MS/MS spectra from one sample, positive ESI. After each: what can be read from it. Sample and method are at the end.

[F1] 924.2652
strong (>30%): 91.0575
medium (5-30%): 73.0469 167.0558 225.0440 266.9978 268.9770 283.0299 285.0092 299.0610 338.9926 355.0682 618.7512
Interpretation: Reads as siloxane background ion. Confidence 0.95. Elutes at 15.6 min. CE 40.

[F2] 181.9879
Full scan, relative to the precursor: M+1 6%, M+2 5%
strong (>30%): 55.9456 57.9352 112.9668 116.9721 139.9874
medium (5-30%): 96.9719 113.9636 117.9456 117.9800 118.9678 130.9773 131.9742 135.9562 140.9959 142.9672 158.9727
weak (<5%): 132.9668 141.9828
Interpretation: Reads as inorganic or metal-containing ion. Confidence 0.80. Elutes at 15.6 min. CE 40.

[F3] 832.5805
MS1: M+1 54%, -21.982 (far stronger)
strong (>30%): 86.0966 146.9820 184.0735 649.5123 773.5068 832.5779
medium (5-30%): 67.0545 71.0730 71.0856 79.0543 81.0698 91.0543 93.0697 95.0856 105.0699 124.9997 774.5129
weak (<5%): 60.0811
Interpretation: Tentative composition C46H84NNaO8P+. Class: Glycerophospholipids. Confidence 0.57. Elutes at 15.6 min. CE 40.
Peak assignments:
- 832.5779 = C46H84NNaO8P+ (precursor)
- 773.5068 = C43H75NaO8P+ loss of C3H9N
- 146.9820 = C2H5NaO4P+
- 105.0699 = C8H9+
- 95.0856 = C7H11+
- 93.0697 = C7H9+
- 91.0543 = C7H7+
- 86.0966 = C5H12N+
- 81.0698 = C6H9+
- 79.0543 = C6H7+
- 71.0856 = C5H11+
- 67.0545 = C5H7+
- 60.0811 = C3H10N+

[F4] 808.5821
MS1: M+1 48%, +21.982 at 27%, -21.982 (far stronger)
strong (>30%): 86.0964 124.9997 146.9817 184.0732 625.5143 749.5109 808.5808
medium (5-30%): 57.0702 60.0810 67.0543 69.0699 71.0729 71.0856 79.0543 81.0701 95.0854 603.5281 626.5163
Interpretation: Tentative composition C44H84NNaO8P+. Confidence 0.52. Elutes at 15.6 min. CE 40.
Peak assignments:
- 808.5808 = C44H84NNaO8P+ (precursor)
- 749.5109 = C41H75NaO8P+ loss of C3H9N
- 146.9817 = C2H5NaO4P+
- 95.0854 = C7H11+
- 86.0964 = C5H12N+
- 81.0701 = C6H9+
- 79.0543 = C6H7+
- 71.0856 = C5H11+
- 69.0699 = C5H9+
- 67.0543 = C5H7+
- 60.0810 = C3H10N+
- 57.0702 = C4H9+

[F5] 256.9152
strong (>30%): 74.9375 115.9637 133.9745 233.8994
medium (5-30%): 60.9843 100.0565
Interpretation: Reads as inorganic or metal-containing ion. Confidence 0.80. Elutes at 15.6 min. CE 40.

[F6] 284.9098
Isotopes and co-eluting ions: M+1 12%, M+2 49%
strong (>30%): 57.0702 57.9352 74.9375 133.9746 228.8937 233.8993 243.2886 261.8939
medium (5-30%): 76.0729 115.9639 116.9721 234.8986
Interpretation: Reads as inorganic or metal-containing ion. Confidence 0.80. Elutes at 15.7 min. CE 40.

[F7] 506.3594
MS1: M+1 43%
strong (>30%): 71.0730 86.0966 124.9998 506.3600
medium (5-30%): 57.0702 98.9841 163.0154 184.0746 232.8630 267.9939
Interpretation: Tentative composition C26H53NO6P+. Confidence 0.56. Elutes at 15.7 min. CE 40.
Peak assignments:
- 506.3600 = C26H53NO6P+ (precursor)
- 184.0746 = C12H10NO+
- 163.0154 = C5H8O4P+
- 124.9998 = C2H6O4P+
- 98.9841 = H4O4P+
- 86.0966 = C5H12N+
- 57.0702 = C4H9+

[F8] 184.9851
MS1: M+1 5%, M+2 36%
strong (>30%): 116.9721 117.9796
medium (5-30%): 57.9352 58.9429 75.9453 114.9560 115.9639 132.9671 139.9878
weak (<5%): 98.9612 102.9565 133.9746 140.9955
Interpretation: Reads as inorganic or metal-containing ion. Confidence 0.80. Elutes at 15.7 min. CE 40.

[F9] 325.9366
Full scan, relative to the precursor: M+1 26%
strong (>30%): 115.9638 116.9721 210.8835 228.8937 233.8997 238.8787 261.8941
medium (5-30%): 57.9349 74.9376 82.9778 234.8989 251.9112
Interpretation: Reads as inorganic or metal-containing ion. Confidence 0.80. Elutes at 15.7 min. CE 40.

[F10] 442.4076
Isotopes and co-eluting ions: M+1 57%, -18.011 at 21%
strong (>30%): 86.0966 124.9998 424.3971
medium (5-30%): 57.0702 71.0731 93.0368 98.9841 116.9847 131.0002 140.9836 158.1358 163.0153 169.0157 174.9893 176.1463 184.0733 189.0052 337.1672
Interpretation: Neutral losses: H2O to 424.3971. Elutes at 15.7 min. CE 40.

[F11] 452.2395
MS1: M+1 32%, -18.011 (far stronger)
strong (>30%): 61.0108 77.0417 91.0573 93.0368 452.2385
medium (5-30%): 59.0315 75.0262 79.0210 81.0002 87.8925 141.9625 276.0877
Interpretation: Candidate ion formulas, none certain: C23H38N3O2S2+ (84% of fragment height). Elutes at 15.7 min. CE 40.

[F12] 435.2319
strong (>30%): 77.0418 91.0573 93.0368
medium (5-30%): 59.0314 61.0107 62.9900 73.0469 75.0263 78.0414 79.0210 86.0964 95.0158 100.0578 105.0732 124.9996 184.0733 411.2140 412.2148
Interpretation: Unassigned. Elutes at 15.7 min. CE 40.

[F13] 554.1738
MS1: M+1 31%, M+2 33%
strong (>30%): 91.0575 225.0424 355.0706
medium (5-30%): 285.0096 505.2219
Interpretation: Reads as siloxane background ion. Confidence 0.95. Elutes at 15.7 min. CE 40.

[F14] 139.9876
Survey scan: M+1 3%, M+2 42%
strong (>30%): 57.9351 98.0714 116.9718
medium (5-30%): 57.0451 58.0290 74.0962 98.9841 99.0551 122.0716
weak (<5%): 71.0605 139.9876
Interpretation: Reads as inorganic or metal-containing ion. Confidence 0.80. Elutes at 15.7 min. CE 40.

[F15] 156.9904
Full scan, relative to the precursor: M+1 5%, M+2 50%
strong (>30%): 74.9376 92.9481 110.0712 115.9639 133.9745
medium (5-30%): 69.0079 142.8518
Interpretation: Reads as inorganic or metal-containing ion. Confidence 0.80. Elutes at 15.7 min. CE 40.

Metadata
Organism: Canis lupus familiaris
Acquired on: Thermo Q Exactive Orbitrap
Sample: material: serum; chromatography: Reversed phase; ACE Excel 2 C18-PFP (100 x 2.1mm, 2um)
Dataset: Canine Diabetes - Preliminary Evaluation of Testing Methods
